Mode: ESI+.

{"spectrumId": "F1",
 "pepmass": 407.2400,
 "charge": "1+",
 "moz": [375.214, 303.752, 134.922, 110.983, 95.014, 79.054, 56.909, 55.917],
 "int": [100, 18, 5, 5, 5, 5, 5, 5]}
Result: Precursor loses CH4O to 375.214. Fragments with one fitting formula: 79.054 C6H7+. No formula scored well. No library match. RT 7.2 min. Collision energy 40.

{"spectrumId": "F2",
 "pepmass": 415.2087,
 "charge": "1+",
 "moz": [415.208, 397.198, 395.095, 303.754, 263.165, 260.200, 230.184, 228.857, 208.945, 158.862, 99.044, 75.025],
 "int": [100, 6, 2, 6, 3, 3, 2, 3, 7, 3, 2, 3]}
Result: Tentative composition C22H32NaO6+. RT 7.2 min. Collision energy 40.

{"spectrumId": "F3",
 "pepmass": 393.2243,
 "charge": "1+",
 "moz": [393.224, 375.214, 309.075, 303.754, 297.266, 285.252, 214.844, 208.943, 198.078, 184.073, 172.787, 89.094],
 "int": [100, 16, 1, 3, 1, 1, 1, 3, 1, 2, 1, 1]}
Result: Tentative composition C20H34NaO6+. RT 7.2 min. Collision energy 40.
Peak assignments: m/z 375.214 C20H32NaO5+ | m/z 393.224 precursor
Structure candidates for C20H34O6 [M+Na]+, most likely first: 6-keto-PGF1a, CCCCCC(O)C=CC1C(O)CC(O)C1CC(=O)CCCCC(=O)O 0.14 | grayanotoxin III, CC1(O)CC23CC(O)C4(O)C(CC(O)C4(C)C)C(C)(O)C2CCC1C3O 0.04 | Kalmanol, CC1(O)CC2(O)CC(O)C3(O)C(CC(O)C3(C)C)C(C)(O)C3CCC1C32 0.04 | not listed 0.78

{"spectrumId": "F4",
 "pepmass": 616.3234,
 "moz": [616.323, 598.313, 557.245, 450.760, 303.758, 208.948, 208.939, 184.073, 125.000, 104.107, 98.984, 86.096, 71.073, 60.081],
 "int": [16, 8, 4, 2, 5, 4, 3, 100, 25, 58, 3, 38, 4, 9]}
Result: Tentatively the lipid LPC 22:6;O3 (C30H50NO10P, [M+H]+). RT 7.2 min. Collision energy 40.
Peak assignments: m/z 60.081 C3H10N+ | m/z 86.096 C5H12N+ | m/z 104.107 C5H14NO+ | m/z 125.000 C2H6O4P+ | m/z 598.313 C30H49NO9P+ | m/z 616.323 precursor

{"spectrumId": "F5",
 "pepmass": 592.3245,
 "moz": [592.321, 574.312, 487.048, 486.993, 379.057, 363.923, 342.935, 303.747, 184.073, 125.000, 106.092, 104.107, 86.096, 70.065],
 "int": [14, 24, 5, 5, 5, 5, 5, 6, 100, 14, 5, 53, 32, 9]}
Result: [M+H]+ of C28H50NO10P; a weak lead is 2-(prostaglandin H2)-glycero-3-phosphocholine, CCCCCC(O)C=CC1C2CC(OO2)C1CC=CCCCC(=O)OC(CO)COP(=O)([O-])OCC[N+](C)(C)C or something close to it. This scan alone may not settle the call. RT 7.2 min. Collision energy 40.
Peak assignments: m/z 70.065 C4H8N+ | m/z 86.096 C5H12N+ | m/z 104.107 C5H14NO+ | m/z 125.000 C2H6O4P+ | m/z 574.312 C28H49NO9P+ | m/z 592.321 precursor
Structure candidates for C28H50NO10P [M+H]+, most likely first: 2-(prostaglandin H2)-glycero-3-phosphocholine, CCCCCC(O)C=CC1C2CC(OO2)C1CC=CCCCC(=O)OC(CO)COP(=O)([O-])OCC[N+](C)(C)C 0.15 | 2-(prostaglandin E2)-glycero-3-phosphocholine, CCCCCC(O)C=CC1C(O)CC(=O)C1CC=CCCCC(=O)OC(CO)COP(=O)([O-])OCC[N+](C)(C)C 0.11 | not listed 0.74

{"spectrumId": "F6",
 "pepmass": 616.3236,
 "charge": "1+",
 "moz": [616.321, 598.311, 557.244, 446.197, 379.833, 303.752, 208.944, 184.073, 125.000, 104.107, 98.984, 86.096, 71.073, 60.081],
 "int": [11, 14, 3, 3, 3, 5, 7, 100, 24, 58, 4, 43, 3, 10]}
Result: Tentatively the lipid LPC 22:6;O3 (C30H50NO10P, [M+H]+). RT 7.2 min. Collision energy 40.
Peak assignments: m/z 60.081 C3H10N+ | m/z 86.096 C5H12N+ | m/z 104.107 C5H14NO+ | m/z 125.000 C2H6O4P+ | m/z 598.311 C30H49NO9P+ | m/z 616.321 precursor

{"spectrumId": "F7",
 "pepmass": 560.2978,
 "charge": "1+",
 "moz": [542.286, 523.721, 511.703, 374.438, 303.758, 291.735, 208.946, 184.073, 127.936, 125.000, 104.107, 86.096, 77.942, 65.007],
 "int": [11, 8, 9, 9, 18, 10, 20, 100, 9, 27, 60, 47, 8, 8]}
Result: Tentative composition C27H47NO9P+. This spectrum alone may not be enough to confirm it. RT 7.2 min. Collision energy 40.
Peak assignments: m/z 86.096 C5H12N+ | m/z 104.107 C5H14NO+ | m/z 125.000 C2H6O4P+ | m/z 542.286 C27H45NO8P+

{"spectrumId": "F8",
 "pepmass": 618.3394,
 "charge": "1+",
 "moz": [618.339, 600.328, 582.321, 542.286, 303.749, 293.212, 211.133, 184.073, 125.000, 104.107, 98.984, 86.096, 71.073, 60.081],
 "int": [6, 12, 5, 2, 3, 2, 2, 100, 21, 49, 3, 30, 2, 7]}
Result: Likely formula C30H52NO10P ([M+H]+, ion C30H53NO10P+). Likely class: Glycerophospholipids. RT 7.2 min. Collision energy 40.
Peak assignments: m/z 60.081 C3H10N+ | m/z 86.096 C5H12N+ | m/z 104.107 C5H14NO+ | m/z 125.000 C2H6O4P+ | m/z 582.321 C30H49NO8P+ | m/z 600.328 C30H51NO9P+ | m/z 618.339 precursor

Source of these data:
Species: Homo sapiens
Acquired on: Thermo Q Exactive HF-X Orbitrap
Treatment: beta-glucan
Material: monocytes (cultured cells)
Method: reversed phase C18, positive mode
Run details: sample source: Cultured cells
Project: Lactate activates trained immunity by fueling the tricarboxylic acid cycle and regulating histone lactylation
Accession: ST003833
